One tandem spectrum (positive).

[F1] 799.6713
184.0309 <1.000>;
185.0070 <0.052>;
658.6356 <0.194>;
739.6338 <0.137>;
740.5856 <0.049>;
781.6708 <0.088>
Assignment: Likely formula C46H91N2O6P ([M+H]+, ion C46H92N2O6P+). This scan alone may not settle the call. It comes off at 1374 s.

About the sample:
Source: Homo sapiens
MS platform: LTQ Orbitrap Velos
Preparation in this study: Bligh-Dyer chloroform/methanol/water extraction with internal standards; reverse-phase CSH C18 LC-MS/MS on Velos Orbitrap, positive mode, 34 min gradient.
Material: cells
Strain: HEK293T
Time: 48 h
Treatment: viral protein NSP11 plasmid
Dataset: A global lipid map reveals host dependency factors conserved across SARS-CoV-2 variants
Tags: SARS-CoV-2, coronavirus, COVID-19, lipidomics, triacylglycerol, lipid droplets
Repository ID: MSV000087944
